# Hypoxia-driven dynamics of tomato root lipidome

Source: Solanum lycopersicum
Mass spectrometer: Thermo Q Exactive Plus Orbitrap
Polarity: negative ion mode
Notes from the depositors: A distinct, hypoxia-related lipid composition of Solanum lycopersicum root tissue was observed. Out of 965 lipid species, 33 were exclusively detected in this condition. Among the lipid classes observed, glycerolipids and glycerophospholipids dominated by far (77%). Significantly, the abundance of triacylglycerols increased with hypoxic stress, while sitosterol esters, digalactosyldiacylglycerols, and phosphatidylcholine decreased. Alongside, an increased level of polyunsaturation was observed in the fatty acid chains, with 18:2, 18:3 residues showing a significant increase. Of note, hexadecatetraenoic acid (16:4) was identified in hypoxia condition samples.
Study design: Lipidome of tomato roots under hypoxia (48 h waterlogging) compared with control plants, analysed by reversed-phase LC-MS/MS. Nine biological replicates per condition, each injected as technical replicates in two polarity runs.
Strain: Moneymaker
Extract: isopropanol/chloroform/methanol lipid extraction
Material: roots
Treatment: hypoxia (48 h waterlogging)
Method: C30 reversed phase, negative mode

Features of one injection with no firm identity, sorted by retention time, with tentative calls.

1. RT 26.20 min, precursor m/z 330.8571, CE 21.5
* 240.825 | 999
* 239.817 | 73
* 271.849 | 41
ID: Likely inorganic or metal-containing ion.

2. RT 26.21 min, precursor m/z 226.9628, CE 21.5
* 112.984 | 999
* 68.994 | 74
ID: Likely inorganic or metal-containing ion. The spectrum may be mixed.

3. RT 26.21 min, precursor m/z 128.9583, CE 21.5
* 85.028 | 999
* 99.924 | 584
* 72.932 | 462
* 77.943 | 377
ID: Likely inorganic or metal-containing ion. The spectrum may be mixed.

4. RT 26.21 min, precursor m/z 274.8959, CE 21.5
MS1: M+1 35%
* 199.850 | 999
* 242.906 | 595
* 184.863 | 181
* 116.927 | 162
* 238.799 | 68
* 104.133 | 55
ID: Likely inorganic or metal-containing ion.

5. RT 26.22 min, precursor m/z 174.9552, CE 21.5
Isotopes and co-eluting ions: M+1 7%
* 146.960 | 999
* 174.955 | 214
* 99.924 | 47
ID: Likely inorganic or metal-containing ion.

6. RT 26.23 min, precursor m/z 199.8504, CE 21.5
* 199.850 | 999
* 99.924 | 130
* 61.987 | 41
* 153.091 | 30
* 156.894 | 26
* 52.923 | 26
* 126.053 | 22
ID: Likely inorganic or metal-containing ion.

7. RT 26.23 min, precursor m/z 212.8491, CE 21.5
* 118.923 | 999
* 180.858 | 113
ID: Likely inorganic or metal-containing ion. The spectrum may be mixed.

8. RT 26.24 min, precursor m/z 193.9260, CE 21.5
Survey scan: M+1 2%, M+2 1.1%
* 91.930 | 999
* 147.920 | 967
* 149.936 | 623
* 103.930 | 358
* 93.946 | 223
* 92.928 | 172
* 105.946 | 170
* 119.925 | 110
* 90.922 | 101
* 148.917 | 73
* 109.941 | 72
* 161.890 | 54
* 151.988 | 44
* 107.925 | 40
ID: Likely inorganic or metal-containing ion.

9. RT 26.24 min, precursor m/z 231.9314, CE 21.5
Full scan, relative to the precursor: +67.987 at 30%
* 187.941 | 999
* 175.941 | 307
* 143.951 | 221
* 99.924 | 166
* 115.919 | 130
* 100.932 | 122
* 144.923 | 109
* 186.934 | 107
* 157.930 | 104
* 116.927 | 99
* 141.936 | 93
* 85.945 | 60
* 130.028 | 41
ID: Likely inorganic or metal-containing ion.

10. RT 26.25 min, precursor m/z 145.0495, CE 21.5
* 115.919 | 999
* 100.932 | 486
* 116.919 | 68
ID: Likely inorganic or metal-containing ion. The spectrum may be mixed.

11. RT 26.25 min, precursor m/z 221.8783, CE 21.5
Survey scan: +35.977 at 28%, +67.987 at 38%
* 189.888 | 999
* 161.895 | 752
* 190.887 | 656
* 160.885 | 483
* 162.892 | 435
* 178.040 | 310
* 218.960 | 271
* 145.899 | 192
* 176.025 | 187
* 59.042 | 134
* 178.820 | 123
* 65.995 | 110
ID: Likely inorganic or metal-containing ion.

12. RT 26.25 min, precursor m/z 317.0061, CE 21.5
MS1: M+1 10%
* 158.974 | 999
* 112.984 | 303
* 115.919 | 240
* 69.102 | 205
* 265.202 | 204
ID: Likely inorganic or metal-containing ion.

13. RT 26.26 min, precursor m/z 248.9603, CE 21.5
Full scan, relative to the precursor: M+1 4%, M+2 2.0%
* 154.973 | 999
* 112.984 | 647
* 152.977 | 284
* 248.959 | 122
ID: Likely inorganic or metal-containing ion.

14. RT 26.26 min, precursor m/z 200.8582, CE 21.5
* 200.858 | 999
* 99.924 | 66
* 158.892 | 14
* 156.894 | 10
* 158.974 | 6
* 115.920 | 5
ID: Likely inorganic or metal-containing ion.

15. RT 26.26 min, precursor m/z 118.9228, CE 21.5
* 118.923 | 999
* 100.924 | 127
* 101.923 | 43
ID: Likely inorganic or metal-containing ion. A better scan would help confirm this. The spectrum may be mixed.

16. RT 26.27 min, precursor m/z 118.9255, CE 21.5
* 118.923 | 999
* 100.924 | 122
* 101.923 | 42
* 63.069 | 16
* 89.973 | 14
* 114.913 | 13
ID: Likely inorganic or metal-containing ion. The spectrum may be mixed.

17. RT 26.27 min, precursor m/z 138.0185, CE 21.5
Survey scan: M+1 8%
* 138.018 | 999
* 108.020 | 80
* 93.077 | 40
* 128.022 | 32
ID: Likely inorganic or metal-containing ion. A better scan would help confirm this.

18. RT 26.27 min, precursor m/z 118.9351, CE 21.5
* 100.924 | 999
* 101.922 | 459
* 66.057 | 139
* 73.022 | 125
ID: Likely inorganic or metal-containing ion. The spectrum may be mixed.

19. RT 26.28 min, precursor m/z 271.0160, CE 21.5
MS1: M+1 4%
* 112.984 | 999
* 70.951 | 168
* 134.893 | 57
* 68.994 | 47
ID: Likely inorganic or metal-containing ion.
